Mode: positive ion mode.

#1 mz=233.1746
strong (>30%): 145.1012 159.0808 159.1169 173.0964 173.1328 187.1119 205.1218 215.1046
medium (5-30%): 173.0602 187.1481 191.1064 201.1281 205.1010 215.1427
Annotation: Unassigned. RT 9.4 min.

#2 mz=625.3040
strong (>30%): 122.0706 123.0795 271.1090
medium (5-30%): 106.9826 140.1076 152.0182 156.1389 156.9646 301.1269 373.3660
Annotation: Best ion formula, uncertain: C26H50NaO15+. This ion alone may not settle the call. RT 9.5 min.
Fragment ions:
  123.0795 = C8H11O+

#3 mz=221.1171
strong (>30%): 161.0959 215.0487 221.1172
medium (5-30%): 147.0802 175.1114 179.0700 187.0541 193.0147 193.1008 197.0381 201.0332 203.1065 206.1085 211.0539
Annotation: Best ion formula, uncertain: C13H17O3+. RT 9.6 min.

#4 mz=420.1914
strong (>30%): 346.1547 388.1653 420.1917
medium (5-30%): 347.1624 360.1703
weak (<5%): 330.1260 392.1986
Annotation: C24H26N3O4+; most likely C24H25N3O4 as [M+H]+. No structure assigned. RT 9.8 min.
Fragment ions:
  420.1917 = C24H26N3O4+ (precursor)
  388.1653 = C23H22N3O3+
  360.1703 = C22H22N3O2+
  346.1547 = C21H20N3O2+

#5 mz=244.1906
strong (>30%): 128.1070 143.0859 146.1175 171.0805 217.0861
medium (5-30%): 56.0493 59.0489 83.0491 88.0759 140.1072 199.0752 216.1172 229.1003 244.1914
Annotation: Best ion formula, uncertain: C13H26NO3+. RT 9.9 min.

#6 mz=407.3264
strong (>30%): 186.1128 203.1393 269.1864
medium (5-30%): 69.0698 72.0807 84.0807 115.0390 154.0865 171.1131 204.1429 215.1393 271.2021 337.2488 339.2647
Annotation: Best ion formula, uncertain: C24H43N2O3+. RT 10.0 min.
Fragment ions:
  339.2647 = C19H35N2O3+
  337.2488 = C19H33N2O3+
  271.2021 = C14H27N2O3+
  269.1864 = C14H25N2O3+
  215.1393 = C10H19N2O3+
  203.1393 = C9H19N2O3+
  186.1128 = C9H16NO3+
  171.1131 = C8H15N2O2+
  154.0865 = C8H12NO2+
  115.0390 = C5H7O3+
  84.0807 = C5H10N+
  72.0807 = C4H10N+
  69.0698 = C5H9+

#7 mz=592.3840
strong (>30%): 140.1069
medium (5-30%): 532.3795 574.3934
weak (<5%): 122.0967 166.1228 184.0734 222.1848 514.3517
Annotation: Best ion formula, uncertain: C33H54NO8+. This scan alone may not settle the call. RT 10.0 min.
Fragment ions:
  140.1069 = C8H14NO+

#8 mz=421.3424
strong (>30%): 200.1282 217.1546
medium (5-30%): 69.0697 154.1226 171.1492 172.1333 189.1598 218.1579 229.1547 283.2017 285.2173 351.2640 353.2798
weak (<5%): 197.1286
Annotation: Best ion formula, uncertain: C25H45N2O3+. RT 10.1 min.
Fragment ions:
  353.2798 = C20H37N2O3+
  351.2640 = C20H35N2O3+
  285.2173 = C15H29N2O3+
  283.2017 = C15H27N2O3+
  229.1547 = C11H21N2O3+
  217.1546 = C10H21N2O3+
  200.1282 = C10H18NO3+
  197.1286 = C10H17N2O2+
  189.1598 = C9H21N2O2+
  172.1333 = C9H18NO2+
  171.1492 = C9H19N2O+
  154.1226 = C9H16NO+
  69.0697 = C5H9+

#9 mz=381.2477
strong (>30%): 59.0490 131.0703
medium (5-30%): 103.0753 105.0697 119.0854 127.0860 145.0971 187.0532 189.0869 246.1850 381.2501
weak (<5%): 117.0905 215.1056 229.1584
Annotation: Best ion formula, uncertain: C18H37O8+. RT 10.1 min.
Fragment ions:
  381.2501 = C18H37O8+ (precursor)
  131.0703 = C6H11O3+
  119.0854 = C9H11+
  117.0905 = C6H13O2+
  105.0697 = C8H9+
  103.0753 = C5H11O2+
  59.0490 = C3H7O+
Chance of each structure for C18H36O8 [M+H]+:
  CC(O)COC(C)COC(C)COC(C)COC(C)COC(C)C(=O)O (in silico) 15%
  CC(O)COC(C)COC(C)COC(C)C(=O)OC(C)COC(C)CO 5%
  not listed 80%

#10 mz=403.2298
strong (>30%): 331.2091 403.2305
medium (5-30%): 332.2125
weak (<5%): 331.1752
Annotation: C18H36NaO8+; most likely C18H36O8 as [M+Na]+. No structure assigned. RT 10.3 min.
Fragment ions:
  403.2305 = C18H36NaO8+ (precursor)
  331.2091 = C15H32NaO6+
Chance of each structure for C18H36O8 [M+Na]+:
  CC(O)COC(C)COC(C)COC(C)COC(C)COCCC(=O)O 30%
  CCC(C)COCCOCCOCCOCCOCCOCCC(=O)O 12%
  CC(O)COC(C)COC(C)COC(C)COC(C)COC(C)C(=O)O (in silico) 3%
  not listed 55%

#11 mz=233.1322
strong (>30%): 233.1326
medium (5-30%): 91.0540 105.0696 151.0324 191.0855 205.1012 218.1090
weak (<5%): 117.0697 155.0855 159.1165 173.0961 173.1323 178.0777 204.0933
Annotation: Best ion formula, uncertain: C18H17+. RT 10.3 min.
Fragment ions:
  233.1326 = C18H17+ (precursor)
  218.1090 = C17H14+•
  205.1012 = C16H13+
  191.0855 = C15H11+
  155.0855 = C12H11+
  117.0697 = C9H9+
  105.0696 = C8H9+
  91.0540 = C7H7+

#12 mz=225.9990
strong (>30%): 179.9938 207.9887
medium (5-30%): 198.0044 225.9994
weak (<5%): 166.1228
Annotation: Likely 2-(1,3-benzothiazol-2-ylsulfanyl)acetic acid, O=C(O)CSc1nc2ccccc2s1 (C9H7NO2S2, [M+H]+). Class: Benzothiazoles. RT 10.5 min.
Fragment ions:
  225.9994 = C9H8NO2S2+ (precursor)
  207.9887 = C9H6NOS2+
  198.0044 = C8H8NOS2+
  179.9938 = C8H6NS2+
Chance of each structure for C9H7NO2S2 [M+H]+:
  2-(1,3-benzothiazol-2-ylsulfanyl)acetic acid, O=C(O)CSc1nc2ccccc2s1 79%
  not listed 21%

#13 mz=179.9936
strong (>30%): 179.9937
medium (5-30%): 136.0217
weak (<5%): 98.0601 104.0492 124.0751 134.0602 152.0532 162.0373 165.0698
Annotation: Best ion formula, uncertain: C8H6NS2+. RT 10.6 min.
Fragment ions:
  179.9937 = C8H6NS2+ (precursor)
  136.0217 = C7H6NS+
  104.0492 = C7H6N+
Chance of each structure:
  1,3-benzothiazole-2-carbothialdehyde, S=Cc1nc2ccccc2s1 as [M+H]+ 19%
  1,3-benzothiazol-2-ylsulfanylmethanol, OCSc1nc2ccccc2s1 as [M+H-H2O]+ 6%
  cyclohepta[d][1,3]thiazole-2-thione, S=c1nc2cccccc-2s1 as [M+H]+ 5%
  1,4-benzothiazine-2-thione, S=c1cnc2ccccc2s1 as [M+H]+ 4%
  3,1-benzothiazine-4-thione, S=c1scnc2ccccc12 as [M+H]+ 3%
  not listed 63%

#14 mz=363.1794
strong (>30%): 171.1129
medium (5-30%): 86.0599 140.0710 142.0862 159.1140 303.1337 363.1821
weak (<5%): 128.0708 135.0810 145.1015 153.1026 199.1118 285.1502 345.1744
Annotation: The ion is C20H27O6+. This scan alone may not settle the call. Much of the strong signal is not assigned to this ion. RT 10.7 min.

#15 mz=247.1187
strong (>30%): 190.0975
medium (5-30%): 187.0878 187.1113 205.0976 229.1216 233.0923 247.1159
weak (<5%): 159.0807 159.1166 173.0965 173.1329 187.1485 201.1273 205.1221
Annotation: C12H15N4O2+; most likely C12H14N4O2 as [M+H]+. No structure assigned. RT 10.8 min.
Fragment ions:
  247.1159 = C12H15N4O2+ (precursor)
  205.0976 = C11H13N2O2+
  190.0975 = C10H12N3O+

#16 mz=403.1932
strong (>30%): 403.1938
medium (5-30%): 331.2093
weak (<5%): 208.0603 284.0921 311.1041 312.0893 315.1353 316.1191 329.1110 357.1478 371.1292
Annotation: Best ion formula, uncertain: C17H32NaO9+. This ion alone may not settle the call. RT 10.8 min.
Fragment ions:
  403.1938 = C17H32NaO9+ (precursor)
  331.2093 = C15H32NaO6+

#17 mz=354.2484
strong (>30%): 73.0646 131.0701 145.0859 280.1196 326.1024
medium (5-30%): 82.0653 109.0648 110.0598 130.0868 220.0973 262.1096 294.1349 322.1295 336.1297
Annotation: Low-mass fragments fit 145.0859 C7H13O3+, 131.0701 C6H11O3+, 110.0598 C6H8NO+, 109.0648 C7H9O+, 82.0653 C5H8N+, 73.0646 C4H9O+. RT 10.9 min.

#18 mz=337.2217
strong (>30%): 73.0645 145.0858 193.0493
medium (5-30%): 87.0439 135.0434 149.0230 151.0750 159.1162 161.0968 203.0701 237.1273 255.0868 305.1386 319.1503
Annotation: The ion is C16H33O7+. This scan alone may not settle the call. RT 10.9 min.
Fragment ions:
  161.0968 = C11H13O+
  159.1162 = C12H15+
  151.0750 = C9H11O2+
  145.0858 = C7H13O3+
  135.0434 = C8H7O2+
  87.0439 = C4H7O2+
  73.0645 = C4H9O+

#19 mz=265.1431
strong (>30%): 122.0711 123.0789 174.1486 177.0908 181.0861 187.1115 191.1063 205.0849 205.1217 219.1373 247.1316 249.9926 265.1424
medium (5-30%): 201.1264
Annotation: C15H21O4+; most likely C15H20O4 as [M+H]+. No structure assigned. RT 11.0 min.
Fragment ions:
  265.1424 = C15H21O4+ (precursor)
  219.1373 = C14H19O2+
  205.1217 = C13H17O2+
  205.0849 = C12H13O3+
  201.1264 = C14H17O+
  191.1063 = C12H15O2+
  187.1115 = C13H15O+
  181.0861 = C10H13O3+
  177.0908 = C11H13O2+

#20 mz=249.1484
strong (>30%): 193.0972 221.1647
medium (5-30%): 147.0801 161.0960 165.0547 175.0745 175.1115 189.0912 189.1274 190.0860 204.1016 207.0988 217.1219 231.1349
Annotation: C15H21O3+; most likely C15H20O3 as [M+H]+. No structure assigned. RT 11.2 min.

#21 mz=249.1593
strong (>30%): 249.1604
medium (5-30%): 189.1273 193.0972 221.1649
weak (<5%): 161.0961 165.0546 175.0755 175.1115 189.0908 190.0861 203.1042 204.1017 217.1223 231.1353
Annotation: Precursor loses CO to 221.1649, C2H7N to 204.1017, C4H8 to 193.0972. Ranked ion formulas (unconfirmed): C14H21N2O2+ (score 0.40, explains 80%). RT 11.2 min.

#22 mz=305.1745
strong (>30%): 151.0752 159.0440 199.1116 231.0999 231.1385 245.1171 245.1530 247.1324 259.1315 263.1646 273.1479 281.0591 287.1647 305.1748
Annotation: C18H25O4+; most likely C18H24O4 as [M+H]+. No structure assigned. RT 11.3 min.
Fragment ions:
  305.1748 = C18H25O4+ (precursor)
  287.1647 = C18H23O3+
  273.1479 = C17H21O3+
  263.1646 = C16H23O3+
  247.1324 = C15H19O3+
  245.1530 = C16H21O2+
  245.1171 = C15H17O3+
  231.1385 = C15H19O2+
  199.1116 = C14H15O+
  159.0440 = C10H7O2+
  151.0752 = C9H11O2+

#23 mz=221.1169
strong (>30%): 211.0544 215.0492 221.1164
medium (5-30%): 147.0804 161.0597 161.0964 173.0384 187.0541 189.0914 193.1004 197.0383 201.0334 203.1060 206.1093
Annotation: Best ion formula, uncertain: C13H17O3+. RT 11.3 min.

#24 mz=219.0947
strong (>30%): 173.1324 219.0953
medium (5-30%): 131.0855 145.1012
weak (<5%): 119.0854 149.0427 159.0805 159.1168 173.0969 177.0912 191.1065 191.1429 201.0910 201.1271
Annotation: Low-mass fragments fit 159.1168 C12H15+, 145.1012 C11H13+, 131.0855 C10H11+, 119.0854 C9H11+. RT 11.3 min.

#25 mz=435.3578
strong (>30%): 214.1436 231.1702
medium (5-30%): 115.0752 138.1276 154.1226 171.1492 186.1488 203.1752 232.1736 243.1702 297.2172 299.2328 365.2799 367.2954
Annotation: Best ion formula, uncertain: C26H47N2O3+. RT 11.4 min.
Fragment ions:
  367.2954 = C21H39N2O3+
  365.2799 = C21H37N2O3+
  299.2328 = C16H31N2O3+
  297.2172 = C16H29N2O3+
  243.1702 = C12H23N2O3+
  231.1702 = C11H23N2O3+
  214.1436 = C11H20NO3+
  203.1752 = C10H23N2O2+
  186.1488 = C10H20NO2+
  171.1492 = C9H19N2O+
  154.1226 = C9H16NO+
  138.1276 = C9H16N+
  115.0752 = C6H11O2+

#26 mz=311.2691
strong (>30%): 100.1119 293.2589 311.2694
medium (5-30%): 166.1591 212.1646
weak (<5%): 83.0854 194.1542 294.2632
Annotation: [M+H]+ of C18H34N2O2; best candidate, uncertain: 1,8-diazacycloicosane-9,20-dione, O=C1CCCCCCCCCCC(=O)NCCCCCCN1. RT 11.4 min.
Fragment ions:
  311.2694 = C18H35N2O2+ (precursor)
  293.2589 = C18H33N2O+
  212.1646 = C12H22NO2+
  166.1591 = C11H20N+
  100.1119 = C6H14N+
  83.0854 = C6H11+
Chance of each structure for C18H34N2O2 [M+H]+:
  1,8-diazacycloicosane-9,20-dione, O=C1CCCCCCCCCCC(=O)NCCCCCCN1 52%
  not listed 48%

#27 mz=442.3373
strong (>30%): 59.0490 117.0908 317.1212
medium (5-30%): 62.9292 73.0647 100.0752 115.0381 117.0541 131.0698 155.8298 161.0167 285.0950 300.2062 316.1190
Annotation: Likely PPG (7), CC(O)COC(C)COC(C)COC(C)COC(C)COC(C)COC(C)CO (C21H44O8, [M+NH4]+). Class: Organooxygen compounds. This scan alone may not settle the call. RT 11.4 min.
Fragment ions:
  131.0698 = C6H11O3+
  117.0908 = C6H13O2+
  117.0541 = C5H9O3+
  115.0381 = C5H7O3+
  73.0647 = C4H9O+
  59.0490 = C3H7O+
Chance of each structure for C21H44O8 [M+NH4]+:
  PPG (7), CC(O)COC(C)COC(C)COC(C)COC(C)COC(C)COC(C)CO 86%
  not listed 14%

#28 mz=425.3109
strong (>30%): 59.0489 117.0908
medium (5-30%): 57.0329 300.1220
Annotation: Likely PPG (7), CC(O)COC(C)COC(C)COC(C)COC(C)COC(C)COC(C)CO (C21H44O8, [M+H]+). Class: Organooxygen compounds. RT 11.4 min.
Fragment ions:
  117.0908 = C6H13O2+
  59.0489 = C3H7O+
  57.0329 = C3H5O+
Chance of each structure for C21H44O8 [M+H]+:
  PPG (7), CC(O)COC(C)COC(C)COC(C)COC(C)COC(C)COC(C)CO 88%
  CC(O)COCC(C)OCC(C)OCC(C)OCC(C)OCC(C)OCC(C)O 9%
  not listed 3%

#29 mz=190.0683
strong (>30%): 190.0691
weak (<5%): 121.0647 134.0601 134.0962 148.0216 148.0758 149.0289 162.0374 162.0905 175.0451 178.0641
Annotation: C11H12NS+; most likely C11H11NS as [M+H]+. No structure assigned. RT 11.5 min.

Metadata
Source given for the study: environmental samples
MS platform: Q Exactive
Preparation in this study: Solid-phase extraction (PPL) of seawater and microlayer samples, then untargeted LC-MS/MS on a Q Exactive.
Extract: solid-phase extraction (PPL)
Setting: seaspray mesocosm
Material: total organic matter
Project: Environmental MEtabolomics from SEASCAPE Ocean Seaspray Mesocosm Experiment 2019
